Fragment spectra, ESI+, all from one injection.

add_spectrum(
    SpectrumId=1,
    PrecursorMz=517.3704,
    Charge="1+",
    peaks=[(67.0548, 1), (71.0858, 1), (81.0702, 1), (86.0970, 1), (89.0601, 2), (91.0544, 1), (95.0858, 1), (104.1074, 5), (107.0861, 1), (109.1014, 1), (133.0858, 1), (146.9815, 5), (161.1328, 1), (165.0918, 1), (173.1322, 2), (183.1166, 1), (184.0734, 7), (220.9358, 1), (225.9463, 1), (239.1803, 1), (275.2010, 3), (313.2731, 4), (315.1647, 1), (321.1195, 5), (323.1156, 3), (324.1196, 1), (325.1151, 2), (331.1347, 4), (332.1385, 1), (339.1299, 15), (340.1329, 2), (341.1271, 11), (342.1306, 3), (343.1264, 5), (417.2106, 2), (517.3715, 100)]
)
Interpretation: Small ions: 133.0858 C6H13O3+, 109.1014 C8H13+, 104.1074 C5H14NO+, 95.0858 C7H11+, 89.0601 C4H9O2+, 86.0970 C5H12N+, 71.0858 C5H11+, 67.0548 C5H7+. Possible markers: 104.1074 (choline). Retention 1358 s.

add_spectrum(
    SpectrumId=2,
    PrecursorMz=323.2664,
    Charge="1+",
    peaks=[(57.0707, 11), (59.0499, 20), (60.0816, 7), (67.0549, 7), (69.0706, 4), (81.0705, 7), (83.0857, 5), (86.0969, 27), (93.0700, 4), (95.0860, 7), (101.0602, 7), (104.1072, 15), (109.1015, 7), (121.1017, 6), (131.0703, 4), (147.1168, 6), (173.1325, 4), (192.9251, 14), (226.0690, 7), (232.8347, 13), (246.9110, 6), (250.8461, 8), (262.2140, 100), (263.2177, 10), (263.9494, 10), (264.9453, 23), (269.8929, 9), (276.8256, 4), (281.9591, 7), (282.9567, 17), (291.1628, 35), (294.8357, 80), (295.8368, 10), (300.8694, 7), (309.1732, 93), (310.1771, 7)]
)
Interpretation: Small ions: 121.1017 C9H13+, 109.1015 C8H13+, 104.1072 C5H14NO+, 101.0602 C5H9O2+, 95.0860 C7H11+, 86.0969 C5H12N+, 83.0857 C6H11+, 81.0705 C6H9+, 67.0549 C5H7+. Possible markers: 86.0969 (leucine or isoleucine immonium). Retention 1361 s.

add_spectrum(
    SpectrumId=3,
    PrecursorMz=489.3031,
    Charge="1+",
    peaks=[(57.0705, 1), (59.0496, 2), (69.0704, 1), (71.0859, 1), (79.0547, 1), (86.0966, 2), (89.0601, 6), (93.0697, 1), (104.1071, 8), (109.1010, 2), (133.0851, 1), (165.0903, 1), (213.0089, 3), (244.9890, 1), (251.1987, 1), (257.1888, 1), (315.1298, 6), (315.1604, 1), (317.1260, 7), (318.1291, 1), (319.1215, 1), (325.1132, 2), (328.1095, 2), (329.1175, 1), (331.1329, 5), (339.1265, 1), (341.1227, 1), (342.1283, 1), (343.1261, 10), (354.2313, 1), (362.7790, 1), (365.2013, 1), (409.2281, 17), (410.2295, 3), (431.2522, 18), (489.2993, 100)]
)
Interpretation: Small ions: 109.1010 C8H13+, 104.1071 C5H14NO+, 93.0697 C7H9+, 89.0601 C4H9O2+, 86.0966 C5H12N+, 79.0547 C6H7+, 71.0859 C5H11+, 69.0704 C5H9+, 59.0496 C3H7O+, 57.0705 C4H9+. Possible markers: 104.1071 (choline), 89.0601 (polyethylene glycol unit). Retention 1363 s.

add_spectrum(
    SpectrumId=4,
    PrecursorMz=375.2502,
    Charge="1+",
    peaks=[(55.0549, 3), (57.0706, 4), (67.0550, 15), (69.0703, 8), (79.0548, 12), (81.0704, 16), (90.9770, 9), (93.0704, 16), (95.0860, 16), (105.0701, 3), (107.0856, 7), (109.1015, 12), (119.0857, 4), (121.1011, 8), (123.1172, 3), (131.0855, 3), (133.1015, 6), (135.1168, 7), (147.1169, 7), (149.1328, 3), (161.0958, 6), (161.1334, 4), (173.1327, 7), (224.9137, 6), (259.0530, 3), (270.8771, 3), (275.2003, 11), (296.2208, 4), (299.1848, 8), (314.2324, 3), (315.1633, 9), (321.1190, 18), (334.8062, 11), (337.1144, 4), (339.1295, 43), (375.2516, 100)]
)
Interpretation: C21H36NaO4+; most likely C21H36O4 as [M+Na]+. No structure assigned. This ion alone may not settle the call. Confidence 0.84. Retention 1363 s.
Assigned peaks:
55.0549: C4H7+
57.0706: C4H9+
67.0550: C5H7+
69.0703: C5H9+
79.0548: C6H7+
81.0704: C6H9+
93.0704: C7H9+
95.0860: C7H11+
105.0701: C8H9+
107.0856: C8H11+
109.1015: C8H13+
119.0857: C9H11+
121.1011: C9H13+
123.1172: C9H15+
131.0855: C10H11+
133.1015: C10H13+
135.1168: C10H15+
147.1169: C11H15+
149.1328: C11H17+
161.0958: C11H13O+
161.1334: C12H17+
173.1327: C13H17+
375.2516: C21H36NaO4+ (precursor)

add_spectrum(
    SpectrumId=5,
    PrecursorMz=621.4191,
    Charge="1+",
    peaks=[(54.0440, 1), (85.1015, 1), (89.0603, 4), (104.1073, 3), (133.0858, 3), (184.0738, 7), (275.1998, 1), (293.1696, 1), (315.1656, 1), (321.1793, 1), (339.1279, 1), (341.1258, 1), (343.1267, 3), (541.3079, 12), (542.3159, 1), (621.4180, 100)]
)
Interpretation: Small ions: 104.1073 C5H14NO+, 89.0603 C4H9O2+, 85.1015 C6H13+. Possible markers: 104.1073 (choline), 89.0603 (polyethylene glycol unit). Retention 1364 s.

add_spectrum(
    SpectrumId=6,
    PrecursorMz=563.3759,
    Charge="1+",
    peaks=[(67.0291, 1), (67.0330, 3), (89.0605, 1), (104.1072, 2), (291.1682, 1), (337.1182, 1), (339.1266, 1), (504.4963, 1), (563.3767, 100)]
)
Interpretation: Small ions: 104.1072 C5H14NO+, 67.0291 C3H3N2+. Possible markers: 104.1072 (choline). Retention 1368 s.

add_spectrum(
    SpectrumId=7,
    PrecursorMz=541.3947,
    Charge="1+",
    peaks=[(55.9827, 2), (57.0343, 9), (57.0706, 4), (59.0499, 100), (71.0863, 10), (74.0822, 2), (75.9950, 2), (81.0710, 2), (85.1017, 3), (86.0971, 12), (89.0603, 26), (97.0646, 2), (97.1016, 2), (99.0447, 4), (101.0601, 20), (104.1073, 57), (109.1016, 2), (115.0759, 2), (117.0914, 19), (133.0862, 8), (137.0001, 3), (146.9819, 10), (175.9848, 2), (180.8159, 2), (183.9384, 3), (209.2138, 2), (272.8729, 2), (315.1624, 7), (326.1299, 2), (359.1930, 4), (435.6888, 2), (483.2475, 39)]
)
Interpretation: Small ions: 133.0862 C6H13O3+, 117.0914 C6H13O2+, 104.1073 C5H14NO+, 101.0601 C5H9O2+, 89.0603 C4H9O2+, 86.0971 C5H12N+, 71.0863 C5H11+. Possible markers: 104.1073 (choline), 89.0603 (polyethylene glycol unit). Retention 1369 s.

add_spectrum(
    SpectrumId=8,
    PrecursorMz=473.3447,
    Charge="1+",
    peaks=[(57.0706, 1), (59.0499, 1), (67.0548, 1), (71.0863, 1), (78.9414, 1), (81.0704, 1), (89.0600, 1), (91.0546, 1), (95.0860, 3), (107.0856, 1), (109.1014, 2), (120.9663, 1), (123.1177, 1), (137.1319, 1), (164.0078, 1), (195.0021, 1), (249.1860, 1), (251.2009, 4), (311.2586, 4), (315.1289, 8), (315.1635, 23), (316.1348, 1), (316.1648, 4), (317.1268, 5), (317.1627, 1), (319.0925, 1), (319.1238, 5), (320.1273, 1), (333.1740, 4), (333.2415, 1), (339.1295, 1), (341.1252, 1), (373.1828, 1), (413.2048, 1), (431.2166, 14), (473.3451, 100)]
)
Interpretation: Ion formula probably C24H50NaO7+. This ion alone may not settle the call. Retention 1374 s.

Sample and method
Source: Bathymodiolus childressi
MS platform: Q Exactive
Preparation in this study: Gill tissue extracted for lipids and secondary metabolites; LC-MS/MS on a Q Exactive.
Run details: material: gill tissue
Title: Bathymodiolus comp
MassIVE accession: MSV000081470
